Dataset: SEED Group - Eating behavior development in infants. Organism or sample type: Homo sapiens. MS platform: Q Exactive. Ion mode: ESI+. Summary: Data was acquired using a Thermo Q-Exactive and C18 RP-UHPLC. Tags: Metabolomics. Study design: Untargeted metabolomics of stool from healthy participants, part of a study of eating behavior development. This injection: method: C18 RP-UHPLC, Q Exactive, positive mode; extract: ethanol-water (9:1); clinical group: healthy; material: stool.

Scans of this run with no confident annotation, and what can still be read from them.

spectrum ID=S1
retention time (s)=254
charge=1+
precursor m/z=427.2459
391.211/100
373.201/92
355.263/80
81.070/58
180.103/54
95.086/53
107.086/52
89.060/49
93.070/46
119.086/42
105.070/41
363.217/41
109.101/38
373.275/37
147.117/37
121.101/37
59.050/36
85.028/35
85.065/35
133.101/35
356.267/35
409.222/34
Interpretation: Ion formula probably C24H36NaO5+. Another ion of the same compound would help confirm this. Confidence 0.81.
Fragment ions: 59.050 C3H7O+; 81.070 C6H9+; 85.028 C4H5O2+; 85.065 C5H9O+; 93.070 C7H9+; 95.086 C7H11+; 105.070 C8H9+; 107.086 C8H11+; 109.101 C8H13+; 119.086 C9H11+; 147.117 C11H15+; 363.217 C21H31O5+

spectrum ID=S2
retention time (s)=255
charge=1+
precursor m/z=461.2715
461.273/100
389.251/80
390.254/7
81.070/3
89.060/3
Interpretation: C21H42NaO9+; most likely C21H42O9 as [M+Na]+. No structure assigned. This scan alone may not settle the call. Confidence 0.85.
Fragment ions: 389.251 C18H38NaO7+; 461.273 C21H42NaO9+ (precursor)
Ranked candidates for C21H42O9 [M+Na]+: CCCCCCOCCOCCOCCOCCOCCOCCOCCC(=O)O 0.31; CC(O)COC(C)COC(C)COC(C)COC(C)COC(C)COCCC(=O)O 0.14; other 0.55

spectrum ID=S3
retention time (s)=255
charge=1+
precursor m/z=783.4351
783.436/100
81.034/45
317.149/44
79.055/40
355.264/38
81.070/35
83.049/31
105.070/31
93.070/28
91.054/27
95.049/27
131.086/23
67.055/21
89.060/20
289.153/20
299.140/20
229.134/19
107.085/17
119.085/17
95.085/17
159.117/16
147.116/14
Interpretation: C35H68NaO17+; most likely C35H68O17 as [M+Na]+. No structure assigned. Another ion of the same compound would help confirm this. Confidence 0.82.
Fragment ions: 67.055 C5H7+; 79.055 C6H7+; 81.034 C5H5O+; 81.070 C6H9+; 83.049 C5H7O+; 89.060 C4H9O2+; 91.054 C7H7+; 93.070 C7H9+; 95.049 C6H7O+; 95.085 C7H11+; 105.070 C8H9+; 107.085 C8H11+; 119.085 C9H11+; 131.086 C10H11+; 147.116 C11H15+; 159.117 C12H15+; 355.264 C24H35O2+; 783.436 C35H68NaO17+ (precursor)

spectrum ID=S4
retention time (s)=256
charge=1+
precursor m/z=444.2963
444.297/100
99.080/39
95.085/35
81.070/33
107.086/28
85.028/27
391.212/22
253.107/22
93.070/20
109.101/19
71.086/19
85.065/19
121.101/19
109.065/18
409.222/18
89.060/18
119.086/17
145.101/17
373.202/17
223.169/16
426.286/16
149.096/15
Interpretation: Ion formula probably C23H42NO7+. This scan alone may not settle the call. Confidence 0.71.
Fragment ions: 71.086 C5H11+; 81.070 C6H9+; 85.028 C4H5O2+; 85.065 C5H9O+; 89.060 C4H9O2+; 93.070 C7H9+; 95.085 C7H11+; 99.080 C6H11O+; 107.086 C8H11+; 109.065 C7H9O+; 109.101 C8H13+; 119.086 C9H11+; 145.101 C11H13+; 149.096 C10H13O+; 223.169 C14H23O2+; 426.286 C23H40NO6+; 444.297 C23H42NO7+ (precursor)

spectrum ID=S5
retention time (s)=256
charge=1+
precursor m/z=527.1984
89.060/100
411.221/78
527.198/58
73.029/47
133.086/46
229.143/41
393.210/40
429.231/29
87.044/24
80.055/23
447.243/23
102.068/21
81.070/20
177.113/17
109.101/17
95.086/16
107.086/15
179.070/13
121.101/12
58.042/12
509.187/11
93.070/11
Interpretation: Losses from the precursor: H2O to 509.187, SO3 to 447.243. Low-mass fragments fit 109.101 C8H13+, 107.086 C8H11+, 95.086 C7H11+, 93.070 C7H9+, 89.060 C4H9O2+, 87.044 C4H7O2+, 81.070 C6H9+, 73.029 C3H5O2+. Commonly read as 89.060 (polyethylene glycol unit), though other structures fit. Formula: undetermined. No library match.

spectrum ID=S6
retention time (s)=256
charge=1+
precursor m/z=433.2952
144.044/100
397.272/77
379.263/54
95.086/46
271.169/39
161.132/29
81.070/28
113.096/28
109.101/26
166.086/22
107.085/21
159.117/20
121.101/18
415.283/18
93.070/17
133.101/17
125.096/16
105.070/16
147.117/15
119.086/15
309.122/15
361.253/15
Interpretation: Composition C26H41O5+; not identified further. Confidence 0.99.
Fragment ions: 81.070 C6H9+; 93.070 C7H9+; 95.086 C7H11+; 105.070 C8H9+; 107.085 C8H11+; 109.101 C8H13+; 113.096 C7H13O+; 119.086 C9H11+; 125.096 C8H13O+; 147.117 C11H15+; 159.117 C12H15+; 161.132 C12H17+; 271.169 C18H23O2+; 361.253 C26H33O+; 379.263 C26H35O2+; 397.272 C26H37O3+; 415.283 C26H39O4+

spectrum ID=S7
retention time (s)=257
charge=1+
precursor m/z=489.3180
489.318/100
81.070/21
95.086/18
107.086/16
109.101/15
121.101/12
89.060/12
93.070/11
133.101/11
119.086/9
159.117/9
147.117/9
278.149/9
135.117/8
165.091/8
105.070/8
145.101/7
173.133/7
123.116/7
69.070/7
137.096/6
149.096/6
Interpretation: C27H46NaO6+; most likely C27H46O6 as [M+Na]+. No structure assigned. Confidence 0.75.
Fragment ions: 69.070 C5H9+; 81.070 C6H9+; 93.070 C7H9+; 95.086 C7H11+; 105.070 C8H9+; 107.086 C8H11+; 109.101 C8H13+; 119.086 C9H11+; 123.116 C9H15+; 135.117 C10H15+; 137.096 C9H13O+; 145.101 C11H13+; 147.117 C11H15+; 149.096 C10H13O+; 159.117 C12H15+; 165.091 C10H13O2+; 173.133 C13H17+; 489.318 C27H46NaO6+ (precursor)

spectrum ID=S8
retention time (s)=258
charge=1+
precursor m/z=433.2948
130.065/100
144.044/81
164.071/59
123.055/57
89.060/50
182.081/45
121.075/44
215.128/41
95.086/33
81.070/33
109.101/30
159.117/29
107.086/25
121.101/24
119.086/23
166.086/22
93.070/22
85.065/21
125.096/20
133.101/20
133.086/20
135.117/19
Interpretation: Ion formula probably C26H41O5+. Confidence 0.73.
Fragment ions: 81.070 C6H9+; 85.065 C5H9O+; 93.070 C7H9+; 95.086 C7H11+; 107.086 C8H11+; 109.101 C8H13+; 119.086 C9H11+; 125.096 C8H13O+; 135.117 C10H15+; 159.117 C12H15+; 215.128 C11H19O4+

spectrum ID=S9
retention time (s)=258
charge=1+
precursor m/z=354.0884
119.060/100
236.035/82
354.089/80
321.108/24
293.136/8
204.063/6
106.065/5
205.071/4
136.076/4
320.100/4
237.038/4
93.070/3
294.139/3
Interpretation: Likely Cc1c(OCC(F)(F)F)ccnc1CSc1nc2ccccc2[nH]1 (C16H14F3N3OS, [M+H]+). Likely class: Benzimidazoles. Confidence 0.81.
Fragment ions: 106.065 C7H8N+; 119.060 C7H7N2+ (piece *c1nc2ccccc2[nH]1); 136.076 C8H10NO+; 204.063 C9H9F3NO+ (piece *Cc1nccc(OCC(F)(F)F)c1C); 321.108 C16H14F3N3O+•; 354.089 C16H15F3N3OS+ (precursor)
Ranked candidates for C16H14F3N3OS [M+H]+: Cc1c(OCC(F)(F)F)ccnc1CSc1nc2ccccc2[nH]1 0.81; other 0.19

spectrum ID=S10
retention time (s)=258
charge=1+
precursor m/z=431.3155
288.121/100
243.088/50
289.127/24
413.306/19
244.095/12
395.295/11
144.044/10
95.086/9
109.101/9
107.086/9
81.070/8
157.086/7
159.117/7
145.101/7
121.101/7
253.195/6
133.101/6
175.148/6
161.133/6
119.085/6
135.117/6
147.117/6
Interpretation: Composition C27H43O4+; not identified further. Some main peaks are unassigned, so the spectrum may be mixed.

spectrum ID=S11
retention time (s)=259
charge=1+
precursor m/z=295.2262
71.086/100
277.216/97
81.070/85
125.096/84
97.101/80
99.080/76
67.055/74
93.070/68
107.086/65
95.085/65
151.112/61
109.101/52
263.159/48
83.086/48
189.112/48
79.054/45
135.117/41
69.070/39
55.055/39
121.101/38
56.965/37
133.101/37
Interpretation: C18H31O3+; most likely C18H30O3 as [M+H]+. No structure assigned. Likely class: Fatty Acyls. Confidence 0.93.
Fragment ions: 55.055 C4H7+; 67.055 C5H7+; 69.070 C5H9+; 71.086 C5H11+; 79.054 C6H7+; 81.070 C6H9+; 83.086 C6H11+; 93.070 C7H9+; 95.085 C7H11+; 97.101 C7H13+; 99.080 C6H11O+; 107.086 C8H11+; 109.101 C8H13+; 125.096 C8H13O+; 135.117 C10H15+; 151.112 C10H15O+; 277.216 C18H29O2+

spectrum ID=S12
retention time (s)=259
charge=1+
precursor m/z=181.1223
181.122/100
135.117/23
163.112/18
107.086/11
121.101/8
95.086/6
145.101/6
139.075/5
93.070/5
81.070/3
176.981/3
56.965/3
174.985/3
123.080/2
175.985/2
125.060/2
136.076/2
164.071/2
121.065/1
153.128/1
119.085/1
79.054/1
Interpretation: Likely Dihydroactinidiolide, CC1(C)CCCC2(C)OC(=O)C=C12 (C11H16O2, [M+H]+). Likely class: Benzofurans. Confidence 0.82.
Fragment ions: 79.054 C6H7+; 81.070 C6H9+; 93.070 C7H9+; 95.086 C7H11+; 107.086 C8H11+; 119.085 C9H11+; 121.065 C8H9O+; 123.080 C8H11O+; 125.060 C7H9O2+; 135.117 C10H15+; 139.075 C8H11O2+; 145.101 C11H13+; 153.128 C10H17O+; 163.112 C11H15O+; 181.122 C11H17O2+ (precursor)
Ranked candidates for C11H16O2 [M+H]+: Dihydroactinidiolide, CC1(C)CCCC2(C)OC(=O)C=C12 0.82; other 0.18

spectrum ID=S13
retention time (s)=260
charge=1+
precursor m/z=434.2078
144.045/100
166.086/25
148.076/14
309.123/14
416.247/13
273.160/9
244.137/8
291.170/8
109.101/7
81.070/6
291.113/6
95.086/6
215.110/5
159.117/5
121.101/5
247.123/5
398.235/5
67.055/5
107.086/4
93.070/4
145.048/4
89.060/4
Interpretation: C25H28N3O4+; most likely C25H27N3O4 as [M+H]+. No structure assigned. Confidence 0.74.
Fragment ions: 67.055 C5H7+; 81.070 C6H9+; 93.070 C7H9+; 95.086 C7H11+; 107.086 C8H11+; 109.101 C8H13+; 144.045 C9H6NO+; 148.076 C9H10NO+; 159.117 C12H15+; 166.086 C9H12NO2+; 247.123 C17H15N2+; 273.160 C16H21N2O2+; 291.113 C18H15N2O2+; 291.170 C16H23N2O3+; 309.123 C18H17N2O3+

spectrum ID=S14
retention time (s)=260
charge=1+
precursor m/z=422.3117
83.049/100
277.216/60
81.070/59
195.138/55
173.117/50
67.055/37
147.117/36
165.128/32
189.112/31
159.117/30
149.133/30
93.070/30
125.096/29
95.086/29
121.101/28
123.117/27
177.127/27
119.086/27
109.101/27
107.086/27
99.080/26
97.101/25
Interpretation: Probably MG 18:1;O3, C21H40O7, as [M+NH4]+. Confidence 0.82.
Fragment ions: 67.055 C5H7+; 81.070 C6H9+; 83.049 C5H7O+; 93.070 C7H9+; 95.086 C7H11+; 97.101 C7H13+; 99.080 C6H11O+; 107.086 C8H11+; 109.101 C8H13+; 119.086 C9H11+; 123.117 C9H15+; 125.096 C8H13O+; 147.117 C11H15+; 149.133 C11H17+; 159.117 C12H15+; 165.128 C11H17O+; 173.117 C9H17O3+; 177.127 C12H17O+; 189.112 C9H17O4+; 195.138 C12H19O2+; 277.216 C18H29O2+

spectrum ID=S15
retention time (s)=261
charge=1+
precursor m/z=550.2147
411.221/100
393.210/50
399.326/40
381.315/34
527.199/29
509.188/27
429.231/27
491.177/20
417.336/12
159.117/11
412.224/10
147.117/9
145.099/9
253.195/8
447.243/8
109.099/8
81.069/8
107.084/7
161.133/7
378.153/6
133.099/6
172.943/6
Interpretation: Low-mass fragments fit 161.133 C12H17+, 159.117 C12H15+, 147.117 C11H15+. Formula: undetermined. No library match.

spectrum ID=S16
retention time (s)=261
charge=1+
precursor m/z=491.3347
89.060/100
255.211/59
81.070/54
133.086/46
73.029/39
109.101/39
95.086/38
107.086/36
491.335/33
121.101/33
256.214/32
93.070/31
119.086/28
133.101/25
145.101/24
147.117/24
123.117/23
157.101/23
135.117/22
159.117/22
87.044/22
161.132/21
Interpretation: C27H48NaO6+; most likely C27H48O6 as [M+Na]+. No structure assigned. This scan alone may not settle the call. Confidence 0.83.
Fragment ions: 73.029 C3H5O2+; 81.070 C6H9+; 87.044 C4H7O2+; 93.070 C7H9+; 95.086 C7H11+; 107.086 C8H11+; 109.101 C8H13+; 119.086 C9H11+; 123.117 C9H15+; 135.117 C10H15+; 145.101 C11H13+; 147.117 C11H15+; 157.101 C12H13+; 159.117 C12H15+; 161.132 C12H17+; 255.211 C19H27+; 491.335 C27H48NaO6+ (precursor)

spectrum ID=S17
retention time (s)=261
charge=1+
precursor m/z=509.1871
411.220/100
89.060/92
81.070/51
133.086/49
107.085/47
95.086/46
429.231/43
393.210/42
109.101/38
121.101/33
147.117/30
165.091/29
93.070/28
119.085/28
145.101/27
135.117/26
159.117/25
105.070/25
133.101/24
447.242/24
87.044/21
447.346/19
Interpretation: Losses from the precursor: SO3 to 429.231. Low-mass fragments fit 159.117 C12H15+, 147.117 C11H15+, 145.101 C11H13+, 135.117 C10H15+, 119.085 C9H11+, 109.101 C8H13+, 107.085 C8H11+, 105.070 C8H9+, 95.086 C7H11+, 93.070 C7H9+, 89.060 C4H9O2+, 87.044 C4H7O2+, 81.070 C6H9+. Commonly read as 89.060 (polyethylene glycol unit), though other structures fit. Formula: undetermined. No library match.

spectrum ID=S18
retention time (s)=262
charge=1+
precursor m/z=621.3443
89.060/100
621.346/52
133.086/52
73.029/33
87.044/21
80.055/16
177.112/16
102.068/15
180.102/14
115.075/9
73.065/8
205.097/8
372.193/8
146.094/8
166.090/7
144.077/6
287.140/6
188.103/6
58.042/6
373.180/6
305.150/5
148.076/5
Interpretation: Ion formula probably C28H54NaO13+. Another ion of the same compound would help confirm this. Confidence 0.83.
Fragment ions: 73.029 C3H5O2+; 73.065 C4H9O+; 87.044 C4H7O2+; 89.060 C4H9O2+; 115.075 C6H11O2+; 177.112 C8H17O4+; 621.346 C28H54NaO13+ (precursor)

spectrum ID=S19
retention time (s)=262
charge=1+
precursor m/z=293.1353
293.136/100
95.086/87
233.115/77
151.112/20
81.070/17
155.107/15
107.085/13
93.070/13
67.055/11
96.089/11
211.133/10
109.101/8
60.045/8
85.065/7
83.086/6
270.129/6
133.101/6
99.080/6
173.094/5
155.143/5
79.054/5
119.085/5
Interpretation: Ion formula probably C14H22NaO5+. Confidence 0.69.
Fragment ions: 67.055 C5H7+; 79.054 C6H7+; 81.070 C6H9+; 83.086 C6H11+; 85.065 C5H9O+; 93.070 C7H9+; 95.086 C7H11+; 99.080 C6H11O+; 107.085 C8H11+; 109.101 C8H13+; 119.085 C9H11+; 151.112 C10H15O+; 155.107 C9H15O2+; 155.143 C10H19O+; 173.094 C10H14NaO+; 211.133 C12H19O3+; 233.115 C12H18NaO3+; 293.136 C14H22NaO5+ (precursor)

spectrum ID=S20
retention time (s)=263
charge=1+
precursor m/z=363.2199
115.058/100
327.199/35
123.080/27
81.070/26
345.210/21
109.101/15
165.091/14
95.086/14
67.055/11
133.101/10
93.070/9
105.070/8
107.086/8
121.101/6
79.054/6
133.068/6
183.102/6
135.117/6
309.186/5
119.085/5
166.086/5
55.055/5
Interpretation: Losses from the precursor: H2O to 345.210, 2 H2O to 327.199. Low-mass fragments fit 135.117 C10H15+, 123.080 C8H11O+, 119.085 C9H11+, 109.101 C8H13+, 107.086 C8H11+, 105.070 C8H9+, 95.086 C7H11+, 93.070 C7H9+, 81.070 C6H9+, 79.054 C6H7+, 67.055 C5H7+. Formula candidates: C18H35O5S+ 0.48. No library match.

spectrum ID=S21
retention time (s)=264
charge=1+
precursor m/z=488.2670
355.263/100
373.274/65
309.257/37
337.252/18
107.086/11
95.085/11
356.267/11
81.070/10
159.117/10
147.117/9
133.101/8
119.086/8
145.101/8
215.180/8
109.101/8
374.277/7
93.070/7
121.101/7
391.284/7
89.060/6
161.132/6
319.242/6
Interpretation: C24H42NO7S+; most likely C24H38O7S as [M+NH4]+. No structure assigned.

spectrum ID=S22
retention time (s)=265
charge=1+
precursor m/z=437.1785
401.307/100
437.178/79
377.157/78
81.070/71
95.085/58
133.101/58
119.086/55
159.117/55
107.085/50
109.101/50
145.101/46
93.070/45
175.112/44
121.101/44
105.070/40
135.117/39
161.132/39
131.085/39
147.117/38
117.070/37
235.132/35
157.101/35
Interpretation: C20H30NaO9+; most likely C20H30O9 as [M+Na]+. No structure assigned. Likely class: Carboxylic acids and derivatives. Confidence 0.97.
Fragment ions: 81.070 C6H9+; 93.070 C7H9+; 95.085 C7H11+; 105.070 C8H9+; 107.085 C8H11+; 109.101 C8H13+; 117.070 C9H9+; 119.086 C9H11+; 131.085 C10H11+; 135.117 C10H15+; 145.101 C11H13+; 147.117 C11H15+; 157.101 C12H13+; 159.117 C12H15+; 161.132 C12H17+; 175.112 C12H15O+; 235.132 C14H19O3+; 377.157 C18H26NaO7+; 437.178 C20H30NaO9+ (precursor)
